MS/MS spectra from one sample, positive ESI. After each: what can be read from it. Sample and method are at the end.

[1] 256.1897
strong (>30%): 256.190 [C14H26NO3+ (precursor)]
medium (5-30%): 238.178 [C14H24NO2+ (H2O lost)] 220.168 [C14H22NO+ (2 H2O lost)]
weak (<5%): 241.078 239.181 233.002 221.210 220.063 215.077 211.084 195.069 182.093 [C10H14O3+•] 163.072 141.100 140.036 136.074 [C8H10NO+ (C6H16O2 lost)] 119.071 [C8H9N+•] 84.078
What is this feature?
Tentative composition C14H26NO3+. RT = 1.6 min

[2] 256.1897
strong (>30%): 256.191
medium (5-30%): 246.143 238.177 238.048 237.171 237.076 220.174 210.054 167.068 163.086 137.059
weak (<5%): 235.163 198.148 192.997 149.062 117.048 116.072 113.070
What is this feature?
The ion is C14H26NO3+. A better scan would help confirm this. RT = 1.6 min

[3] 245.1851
strong (>30%): 245.185 [C12H25N2O3+ (precursor)] 86.096 [C5H12N+ (C7H13NO3 lost)]
medium (5-30%): 227.170 227.123 222.815 222.169 200.074 199.987 199.187 190.090 163.049 157.119 156.104 152.067 130.063 121.063 108.856 87.100
Which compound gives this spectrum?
[M+H]+ of C12H24N2O3; a weak lead is Leucylleucine, CC(C)CC(N)C(=O)NC(CC(C)C)C(=O)O or something close to it. Likely class: Carboxylic acids and derivatives. RT = 1.7 min.
Structure candidates for C12H24N2O3 [M+H]+, most likely first: Leucylleucine, CC(C)CC(N)C(=O)NC(CC(C)C)C(=O)O, p=25%; H-Leu-Ile-OH, CCC(C)C(NC(=O)C(N)CC(C)C)C(=O)O, p=6%; 2-[[(2S)-2-amino-4-methylpentanoyl]amino]hexanoic acid, CCCCC(NC(=O)C(N)CC(C)C)C(=O)O, p=4%; something else, p=65%

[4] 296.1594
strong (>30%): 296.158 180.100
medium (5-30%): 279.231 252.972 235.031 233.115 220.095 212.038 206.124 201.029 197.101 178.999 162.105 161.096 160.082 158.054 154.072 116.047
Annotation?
No confident formula. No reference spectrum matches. RT = 1.8 min

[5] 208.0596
strong (>30%): 208.061 [C10H10NO4+ (precursor)] 162.054 [C9H8NO2+ (CH2O2 lost)]
medium (5-30%): 190.051 186.139 163.057
weak (<5%): 195.132 188.051 187.075 182.040 181.092 175.117 165.056 154.091 149.054 148.033 130.040 117.050 84.081
Annotation?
Likely formula C10H9NO4 ([M+H]+, ion C10H10NO4+). RT = 1.6 min

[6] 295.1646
strong (>30%): 295.164 [C15H23N2O4+ (precursor)]
medium (5-30%): 195.112 [C10H15N2O2+ (C5H8O2 lost)]
weak (<5%): 293.154 203.102 [C8H15N2O4+ (C7H8 lost)] 186.094 181.890 176.108 166.081 163.044 162.051 161.065 144.080 [C10H10N+ (C5H13NO4 lost)] 133.075 [C8H9N2+ (C7H14O4 lost)] 128.068 121.075 [C7H9N2+ (C8H14O4 lost)] 116.071 [C5H10NO2+ (C10H13NO2 lost)] 101.060 [C5H9O2+ (C10H14N2O2 lost)] 95.060 [C5H7N2+]
Annotation?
Likely formula C15H22N2O4 ([M+H]+, ion C15H23N2O4+). RT = 1.6 min

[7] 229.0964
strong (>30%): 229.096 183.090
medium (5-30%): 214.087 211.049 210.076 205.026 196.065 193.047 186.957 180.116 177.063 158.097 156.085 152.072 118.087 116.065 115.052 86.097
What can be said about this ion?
Tentative composition C13H13N2O2+. RT = 1.8 min

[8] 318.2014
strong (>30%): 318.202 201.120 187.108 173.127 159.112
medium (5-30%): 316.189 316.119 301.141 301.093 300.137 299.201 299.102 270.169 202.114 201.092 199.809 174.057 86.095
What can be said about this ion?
The ion is C14H28N3O5+. A better scan would help confirm this. RT = 1.7 min

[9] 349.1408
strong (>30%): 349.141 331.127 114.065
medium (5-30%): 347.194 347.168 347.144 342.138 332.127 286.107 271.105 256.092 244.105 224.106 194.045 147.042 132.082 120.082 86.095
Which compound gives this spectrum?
Small ions: 114.065 C4H8N3O+, 86.095 C5H12N+. Commonly read as 86.095 (leucine or isoleucine immonium), though other structures fit. No confident formula. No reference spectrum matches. RT = 1.6 min

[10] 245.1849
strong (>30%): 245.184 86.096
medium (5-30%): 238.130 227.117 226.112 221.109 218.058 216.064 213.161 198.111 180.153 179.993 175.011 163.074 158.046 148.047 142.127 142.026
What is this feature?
Tentative composition C12H25N2O3+. RT = 1.7 min

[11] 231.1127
strong (>30%): 231.112 [C13H15N2O2+ (precursor)] 158.095 [C11H12N+ (C2H3NO2 lost)]
medium (5-30%): 214.088 214.060 207.117 189.071 189.024 188.068 168.080 [C12H10N+ (CH5NO2 lost)] 159.103 [C11H13N+•] 159.078 154.069 154.014 144.080 [C10H10N+ (C3H5NO2 lost)] 143.070 142.064 [C10H8N+ (C3H7NO2 lost)] 130.070 113.066
Best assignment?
Likely formula C13H14N2O2 ([M+H]+, ion C13H15N2O2+). RT = 1.6 min.
Structure candidates for C13H14N2O2 [M+H]+, most likely first: Tetrahydroharman-3-carboxylic acid, CC1NC(C(=O)O)Cc2c1[nH]c1ccccc21, p=27%; something else, p=73%

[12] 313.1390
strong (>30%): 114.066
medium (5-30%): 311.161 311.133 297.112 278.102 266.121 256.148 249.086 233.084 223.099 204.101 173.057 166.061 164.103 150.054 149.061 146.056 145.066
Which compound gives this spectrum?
Tentative composition C14H21N2O6+. A better scan would help confirm this. Some main peaks are unassigned, so the spectrum may be mixed. RT = 1.8 min

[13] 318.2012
strong (>30%): 187.107 [C8H15N2O3+ (C6H13NO2 lost)] 159.113 [C7H15N2O2+ (C7H13NO3 lost)]
medium (5-30%): 316.182 300.121 299.102 294.116 284.686 264.176 219.110 215.079 [C9H13NO5+•] 207.083 206.082 198.085 196.089 188.105 [C12H14NO+ (C2H14N2O4 lost)] 178.100 171.072 150.127 [C10H16N+ (C4H12N2O5 lost)]
Identity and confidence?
Likely formula C14H27N3O5 ([M+H]+, ion C14H28N3O5+). A better scan would help confirm this. RT = 1.6 min

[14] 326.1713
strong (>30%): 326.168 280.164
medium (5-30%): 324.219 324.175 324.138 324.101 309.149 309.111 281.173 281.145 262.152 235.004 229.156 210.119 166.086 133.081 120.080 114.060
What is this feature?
Mass differences fit CH2O2 to 280.164. Small ions: 166.086 C9H12NO2+, 120.080 C8H10N+. Commonly read as 120.080 (phenylalanine immonium), though other structures fit. No confident formula. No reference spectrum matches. RT = 1.6 min

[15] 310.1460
strong (>30%): 310.145 [C16H24NO3S+ (precursor)]
medium (5-30%): 146.026 [C5H8NO2S+ (C11H16O lost)]
weak (<5%): 308.186 308.155 308.104 292.164 290.128 264.139 176.069 175.113 148.023 147.113 147.030 116.070 114.065 105.001 100.021 [C4H6NS+] 86.096 [C5H12N+]
Which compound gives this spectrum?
Tentative composition C16H24NO3S+. RT = 1.6 min.
Structure candidates for C16H23NO3S [M+H]+, most likely first: CCC(C)(C)c1ccc(OCC2NC(C(=O)O)CS2)cc1, p=15%; Cc1ccc(C(C)(C)C)c(OCC2NC(C(=O)O)CS2)c1, p=6%; something else, p=79%

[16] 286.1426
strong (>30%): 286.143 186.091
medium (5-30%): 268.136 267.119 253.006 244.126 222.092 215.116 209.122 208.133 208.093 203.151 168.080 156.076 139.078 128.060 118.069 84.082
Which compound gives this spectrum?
Tentative composition C17H20NO3+. RT = 1.7 min

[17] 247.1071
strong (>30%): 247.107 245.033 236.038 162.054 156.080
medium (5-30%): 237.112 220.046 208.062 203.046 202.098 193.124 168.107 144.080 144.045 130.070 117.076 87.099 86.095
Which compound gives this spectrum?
Likely formula C13H14N2O3 ([M+H]+, ion C13H15N2O3+). RT = 1.6 min

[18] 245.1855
strong (>30%): 245.186 [C12H25N2O3+ (precursor)] 86.096 [C5H12N+ (C7H13NO3 lost)]
medium (5-30%): 236.041 229.193 228.133 226.106 215.073 208.028 198.120 184.076 180.071 178.027 162.055 152.099 141.070 132.099 123.077 118.062
Best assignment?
Likely formula C12H24N2O3 ([M+H]+, ion C12H25N2O3+). Likely class: Carboxylic acids and derivatives. RT = 1.6 min.
Structure candidates for C12H24N2O3 [M+H]+, most likely first: Leucylleucine, CC(C)CC(N)C(=O)NC(CC(C)C)C(=O)O, p=10%; H-Leu-Ile-OH, CCC(C)C(NC(=O)C(N)CC(C)C)C(=O)O, p=5%; something else, p=85%

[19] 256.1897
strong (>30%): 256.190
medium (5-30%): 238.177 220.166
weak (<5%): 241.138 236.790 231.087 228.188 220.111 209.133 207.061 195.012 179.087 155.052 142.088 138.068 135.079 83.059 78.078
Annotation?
The ion is C14H26NO3+. A better scan would help confirm this. RT = 1.6 min

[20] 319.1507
strong (>30%): 319.150 [C14H19N6O3+ (precursor)] 277.129 [C13H17N4O3+ (CH2N2 lost)]
medium (5-30%): 302.124 [C14H16N5O3+ (NH3 lost)] 278.130 259.118 [C13H15N4O2+ (CH4N2O lost)] 231.076 [C12H11N2O3+ (C2H8N4 lost)]
weak (<5%): 317.107 303.122 243.154 242.091 [C13H12N3O2+ (CH7N3O lost)] 233.137 232.082 187.093 173.107 [C11H13N2+ (C3H6N4O3 lost)] 170.063 151.064 144.044 [C9H6NO+ (C5H13N5O2 lost)] 116.070 [C5H10NO2+]
Annotation?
Tentative composition C14H19N6O3+. RT = 1.6 min

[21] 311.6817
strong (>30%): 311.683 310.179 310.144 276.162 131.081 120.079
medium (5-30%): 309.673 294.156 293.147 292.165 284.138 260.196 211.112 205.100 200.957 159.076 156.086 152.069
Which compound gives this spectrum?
No confident formula. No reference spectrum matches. RT = 1.7 min

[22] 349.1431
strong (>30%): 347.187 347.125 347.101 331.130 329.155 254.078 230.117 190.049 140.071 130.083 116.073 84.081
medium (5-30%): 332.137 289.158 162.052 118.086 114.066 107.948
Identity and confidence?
Small ions: 118.086 C5H12NO2+, 114.066 C4H8N3O+. No confident formula. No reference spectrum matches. RT = 1.6 min

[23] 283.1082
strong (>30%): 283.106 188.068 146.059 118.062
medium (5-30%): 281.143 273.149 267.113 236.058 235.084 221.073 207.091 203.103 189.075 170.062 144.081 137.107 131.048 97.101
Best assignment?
Tentative composition C16H15N2O3+. A better scan would help confirm this. RT = 1.8 min

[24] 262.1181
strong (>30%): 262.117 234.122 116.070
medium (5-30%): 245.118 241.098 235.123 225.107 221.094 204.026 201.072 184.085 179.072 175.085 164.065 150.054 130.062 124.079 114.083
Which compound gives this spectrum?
Likely formula C13H15N3O3 ([M+H]+, ion C13H16N3O3+). RT = 1.8 min

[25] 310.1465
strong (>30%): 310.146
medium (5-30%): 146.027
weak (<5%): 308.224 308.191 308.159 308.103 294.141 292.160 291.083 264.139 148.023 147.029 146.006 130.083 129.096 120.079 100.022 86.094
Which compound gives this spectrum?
Formula candidates: C16H24NO3S+ (21% of fragment height). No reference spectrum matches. RT = 1.6 min

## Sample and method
Species: Mus musculus
Acquired on: maXis
Study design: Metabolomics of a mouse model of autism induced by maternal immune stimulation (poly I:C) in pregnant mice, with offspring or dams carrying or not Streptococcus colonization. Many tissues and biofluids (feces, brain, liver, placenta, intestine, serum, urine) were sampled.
Run details: material: feces; treatment: poly I:C, no Streptococcus
Project: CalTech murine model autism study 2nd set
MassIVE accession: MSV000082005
